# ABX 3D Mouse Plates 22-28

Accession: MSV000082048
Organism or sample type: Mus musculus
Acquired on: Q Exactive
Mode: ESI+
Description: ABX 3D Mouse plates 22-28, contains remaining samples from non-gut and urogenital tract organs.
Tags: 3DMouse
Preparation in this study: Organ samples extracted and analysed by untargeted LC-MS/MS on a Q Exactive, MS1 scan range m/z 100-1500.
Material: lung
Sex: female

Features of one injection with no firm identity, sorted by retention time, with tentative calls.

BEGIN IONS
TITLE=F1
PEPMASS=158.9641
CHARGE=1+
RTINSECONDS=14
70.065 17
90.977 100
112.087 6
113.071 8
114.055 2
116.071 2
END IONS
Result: Formula: undetermined. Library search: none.

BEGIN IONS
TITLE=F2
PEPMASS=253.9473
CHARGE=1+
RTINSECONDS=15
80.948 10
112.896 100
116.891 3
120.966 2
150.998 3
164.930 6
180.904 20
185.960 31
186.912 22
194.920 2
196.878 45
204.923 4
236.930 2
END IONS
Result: Likely inorganic or metal-containing ion. A better scan would help confirm this. (p = 0.78)

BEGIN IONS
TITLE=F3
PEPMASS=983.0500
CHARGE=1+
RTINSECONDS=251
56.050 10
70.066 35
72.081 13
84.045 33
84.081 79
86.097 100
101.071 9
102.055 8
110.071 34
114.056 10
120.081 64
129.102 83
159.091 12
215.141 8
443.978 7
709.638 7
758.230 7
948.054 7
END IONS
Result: Small ions: 129.102 C6H13N2O+, 120.081 C8H10N+, 110.071 C5H8N3+, 102.055 C4H8NO2+, 101.071 C4H9N2O+, 86.097 C5H12N+, 84.081 C5H10N+, 84.045 C4H6NO+, 72.081 C4H10N+, 70.066 C4H8N+, 56.050 C3H6N+. Possible markers: 120.081 (phenylalanine immonium), 110.071 (histidine immonium), 86.097 (leucine or isoleucine immonium). Formula: undetermined. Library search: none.

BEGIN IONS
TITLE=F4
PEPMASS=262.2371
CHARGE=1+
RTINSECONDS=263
51.896 4
56.050 7 C3H6N+
58.066 4 C3H8N+
74.061 5 C3H8NO+
84.960 9
118.086 5 C5H12NO2+
122.081 6 C4H12NO3+
156.003 4
179.195 5
214.216 47 C13H28NO+
221.115 17
262.238 100 precursor
END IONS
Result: Tentatively N,N-bis(2-hydroxyethyl)decan-1-amine oxide, CCCCCCCCCC[N+]([O-])(CCO)CCO or a related isomer (C14H31NO3, [M+H]+). (p = 0.59).
Ranked candidates for C14H31NO3 [M+H]+: N,N-bis(2-hydroxyethyl)decan-1-amine oxide, CCCCCCCCCC[N+]([O-])(CCO)CCO, p=0.59; other, p=0.41

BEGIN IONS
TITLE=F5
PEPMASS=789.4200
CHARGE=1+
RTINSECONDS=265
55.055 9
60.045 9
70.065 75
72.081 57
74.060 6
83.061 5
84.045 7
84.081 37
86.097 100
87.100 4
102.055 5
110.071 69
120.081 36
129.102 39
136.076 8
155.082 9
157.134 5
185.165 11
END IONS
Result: Small ions: 155.082 C7H11N2O2+, 136.076 C8H10NO+, 129.102 C6H13N2O+, 120.081 C8H10N+, 110.071 C5H8N3+, 102.055 C4H8NO2+, 86.097 C5H12N+, 84.081 C5H10N+, 84.045 C4H6NO+, 74.060 C3H8NO+, 72.081 C4H10N+, 70.065 C4H8N+, 60.045 C2H6NO+, 55.055 C4H7+. Possible markers: 120.081 (phenylalanine immonium), 110.071 (histidine immonium), 86.097 (leucine or isoleucine immonium). Formula: undetermined. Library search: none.

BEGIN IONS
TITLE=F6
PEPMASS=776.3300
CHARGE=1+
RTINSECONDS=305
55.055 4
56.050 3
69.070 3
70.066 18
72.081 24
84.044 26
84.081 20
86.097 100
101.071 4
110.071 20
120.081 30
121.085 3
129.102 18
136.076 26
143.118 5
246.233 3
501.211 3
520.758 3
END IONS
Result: Small ions: 136.076 C8H10NO+, 129.102 C6H13N2O+, 120.081 C8H10N+, 110.071 C5H8N3+, 86.097 C5H12N+, 84.081 C5H10N+, 84.044 C4H6NO+, 72.081 C4H10N+, 70.066 C4H8N+. Possible markers: 136.076 (tyrosine immonium), 120.081 (phenylalanine immonium), 110.071 (histidine immonium). Formula: undetermined. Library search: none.

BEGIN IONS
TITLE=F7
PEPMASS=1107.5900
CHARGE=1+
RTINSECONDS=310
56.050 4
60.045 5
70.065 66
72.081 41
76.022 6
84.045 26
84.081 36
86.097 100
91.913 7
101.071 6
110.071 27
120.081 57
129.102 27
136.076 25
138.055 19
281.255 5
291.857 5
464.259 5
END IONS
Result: Small ions: 138.055 C7H8NO2+, 136.076 C8H10NO+, 129.102 C6H13N2O+, 120.081 C8H10N+, 110.071 C5H8N3+, 101.071 C4H9N2O+, 86.097 C5H12N+, 84.081 C5H10N+, 84.045 C4H6NO+, 72.081 C4H10N+, 70.065 C4H8N+. Possible markers: 136.076 (tyrosine immonium), 120.081 (phenylalanine immonium), 110.071 (histidine immonium). Formula: undetermined. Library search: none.

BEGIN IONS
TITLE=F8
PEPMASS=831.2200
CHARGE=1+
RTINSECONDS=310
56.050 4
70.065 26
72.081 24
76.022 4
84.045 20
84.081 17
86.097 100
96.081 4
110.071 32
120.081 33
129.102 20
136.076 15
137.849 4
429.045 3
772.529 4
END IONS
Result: Small ions: 136.076 C8H10NO+, 129.102 C6H13N2O+, 120.081 C8H10N+, 110.071 C5H8N3+, 86.097 C5H12N+, 84.081 C5H10N+, 84.045 C4H6NO+, 72.081 C4H10N+, 70.065 C4H8N+. Possible markers: 120.081 (phenylalanine immonium), 110.071 (histidine immonium), 86.097 (leucine or isoleucine immonium). Formula: undetermined. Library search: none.

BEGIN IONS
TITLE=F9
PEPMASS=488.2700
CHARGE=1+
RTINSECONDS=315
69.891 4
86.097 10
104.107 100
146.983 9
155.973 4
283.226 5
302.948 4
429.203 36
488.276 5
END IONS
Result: Small ions: 104.107 C5H14NO+, 86.097 C5H12N+. Possible markers: 104.107 (choline). Formula: undetermined. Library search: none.

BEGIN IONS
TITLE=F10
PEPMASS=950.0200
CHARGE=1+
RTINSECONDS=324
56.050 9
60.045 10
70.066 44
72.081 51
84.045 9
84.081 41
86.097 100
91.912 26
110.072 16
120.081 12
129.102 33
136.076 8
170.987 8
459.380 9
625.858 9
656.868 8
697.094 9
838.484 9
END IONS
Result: Small ions: 136.076 C8H10NO+, 129.102 C6H13N2O+, 120.081 C8H10N+, 110.072 C5H8N3+, 86.097 C5H12N+, 84.081 C5H10N+, 84.045 C4H6NO+, 72.081 C4H10N+, 70.066 C4H8N+, 60.045 C2H6NO+, 56.050 C3H6N+. Possible markers: 110.072 (histidine immonium), 86.097 (leucine or isoleucine immonium), 84.081 (lysine or pipecolate immonium). Formula: undetermined. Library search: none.

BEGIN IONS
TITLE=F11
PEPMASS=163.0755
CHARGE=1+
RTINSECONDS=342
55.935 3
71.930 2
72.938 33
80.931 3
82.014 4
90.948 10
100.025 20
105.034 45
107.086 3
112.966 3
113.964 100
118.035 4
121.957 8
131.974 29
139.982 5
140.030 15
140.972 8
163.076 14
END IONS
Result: The ion is C10H11O2+. Some main peaks are unassigned, so the spectrum may be mixed.

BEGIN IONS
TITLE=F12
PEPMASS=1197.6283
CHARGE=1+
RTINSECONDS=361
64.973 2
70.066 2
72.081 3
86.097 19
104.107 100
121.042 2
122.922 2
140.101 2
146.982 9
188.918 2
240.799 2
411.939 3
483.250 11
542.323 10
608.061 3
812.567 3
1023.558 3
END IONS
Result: Small ions: 104.107 C5H14NO+, 86.097 C5H12N+. Possible markers: 104.107 (choline), 86.097 (leucine or isoleucine immonium). Formula: undetermined. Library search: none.

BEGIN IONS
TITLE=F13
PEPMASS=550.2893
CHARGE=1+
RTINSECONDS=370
60.045 13 C2H6NO+
67.055 17 C5H7+
69.070 11 C5H9+
81.070 30 C6H9+
88.039 100 C3H6NO2+
95.086 32 C7H11+
98.985 17
106.050 77 C3H8NO3+
155.011 16
173.021 13
213.957 30
215.957 40
271.983 81
290.256 15
363.289 12 C23H39O3+
364.293 50
365.297 31
507.252 15
END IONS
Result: A weak lead: LPE 22:5, C27H46NO7P, [M+Na]+. A better scan would help confirm this. (p = 0.61)

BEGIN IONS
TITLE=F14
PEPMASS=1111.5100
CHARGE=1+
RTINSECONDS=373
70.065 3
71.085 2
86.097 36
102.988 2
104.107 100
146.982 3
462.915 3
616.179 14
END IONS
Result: Small ions: 104.107 C5H14NO+, 86.097 C5H12N+. Possible markers: 104.107 (choline), 86.097 (leucine or isoleucine immonium). Formula: undetermined. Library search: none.

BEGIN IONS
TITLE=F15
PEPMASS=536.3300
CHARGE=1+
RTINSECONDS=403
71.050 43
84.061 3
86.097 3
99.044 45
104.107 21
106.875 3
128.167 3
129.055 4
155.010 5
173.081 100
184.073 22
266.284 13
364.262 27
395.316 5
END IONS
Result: Small ions: 173.081 C8H13O4+, 104.107 C5H14NO+, 99.044 C5H7O2+, 71.050 C4H7O+. Possible markers: 104.107 (choline). Formula: undetermined. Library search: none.

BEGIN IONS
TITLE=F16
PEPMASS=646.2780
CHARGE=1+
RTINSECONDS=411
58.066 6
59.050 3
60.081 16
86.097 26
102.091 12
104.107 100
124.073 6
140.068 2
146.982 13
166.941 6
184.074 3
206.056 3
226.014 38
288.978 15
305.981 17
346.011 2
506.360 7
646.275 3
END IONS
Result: Small ions: 104.107 C5H14NO+, 102.091 C5H12NO+, 86.097 C5H12N+, 60.081 C3H10N+, 58.066 C3H8N+. Possible markers: 104.107 (choline). Formula: undetermined. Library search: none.

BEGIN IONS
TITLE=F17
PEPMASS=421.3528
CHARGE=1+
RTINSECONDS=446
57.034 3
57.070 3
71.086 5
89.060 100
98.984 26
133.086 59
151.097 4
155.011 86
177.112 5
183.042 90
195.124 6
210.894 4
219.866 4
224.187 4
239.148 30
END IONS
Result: Ion C23H49O6+, likely [M+H]+ of C23H48O6; structure open. Some main peaks are unassigned, so the spectrum may be mixed.

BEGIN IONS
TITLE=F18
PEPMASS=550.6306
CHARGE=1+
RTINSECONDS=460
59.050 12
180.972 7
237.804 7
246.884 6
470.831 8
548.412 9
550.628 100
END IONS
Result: Likely inorganic or metal-containing ion. (p = 0.65)

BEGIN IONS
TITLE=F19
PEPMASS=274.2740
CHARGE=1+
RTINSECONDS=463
57.070 3 C4H9+
88.076 5 C4H10NO+
89.974 3
106.086 5 C4H12NO2+
130.860 3
233.083 5
251.865 3
256.264 6 C16H34NO+
270.017 3
274.274 100 precursor
END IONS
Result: Tentatively Lauryldiethanolamine, CCCCCCCCCCCCN(CCO)CCO or a related isomer (C16H35NO2, [M+H]+). (p = 0.55).
Ranked candidates: Lauryldiethanolamine, CCCCCCCCCCCCN(CCO)CCO as [M+H]+, p=0.55; Palmitic acid, CCCCCCCCCCCCCCCC(=O)O as [M+NH4]+, p=0.25; Methyl pentadecanoate, CCCCCCCCCCCCCCC(=O)OC as [M+NH4]+, p=0.04; other, p=0.16

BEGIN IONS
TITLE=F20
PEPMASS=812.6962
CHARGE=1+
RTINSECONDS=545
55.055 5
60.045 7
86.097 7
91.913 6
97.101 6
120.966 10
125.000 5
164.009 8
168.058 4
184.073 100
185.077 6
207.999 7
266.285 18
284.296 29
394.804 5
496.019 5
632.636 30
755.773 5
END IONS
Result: Small ions: 97.101 C7H13+, 86.097 C5H12N+, 60.045 C2H6NO+. Formula: undetermined. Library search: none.

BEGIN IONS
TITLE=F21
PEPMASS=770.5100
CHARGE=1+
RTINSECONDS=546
59.050 4
67.055 7 C5H7+
71.086 4
79.055 5 C6H7+
81.070 15 C6H9+
83.086 4
86.097 13 C5H12N+
93.070 5 C7H9+
95.085 5 C7H11+
107.086 3
109.101 3
120.966 36
164.009 26 C2H8NNaO4P+
184.073 100
185.077 14
195.004 3
267.155 3
464.792 3
END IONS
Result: Best ion formula, uncertain: C43H74NNaO7P+. This ion alone may not settle the call. (p = 0.80)

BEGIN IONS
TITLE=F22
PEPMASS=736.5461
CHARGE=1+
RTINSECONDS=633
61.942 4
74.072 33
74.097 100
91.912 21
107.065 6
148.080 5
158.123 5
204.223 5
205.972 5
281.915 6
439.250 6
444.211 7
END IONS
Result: Small ions: 74.097 C4H12N+, 74.072 C2H8N3+. Formula: undetermined. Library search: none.

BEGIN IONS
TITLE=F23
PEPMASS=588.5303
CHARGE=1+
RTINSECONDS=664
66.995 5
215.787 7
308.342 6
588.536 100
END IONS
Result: Best ion formula, uncertain: C36H71NNaO3+. This ion alone may not settle the call.

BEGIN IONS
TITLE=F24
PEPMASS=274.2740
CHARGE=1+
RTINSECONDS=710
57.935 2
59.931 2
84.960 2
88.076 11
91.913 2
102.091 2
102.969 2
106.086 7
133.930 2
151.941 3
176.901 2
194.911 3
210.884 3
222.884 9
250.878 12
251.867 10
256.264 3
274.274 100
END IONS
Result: The ion is C16H36NO2+.
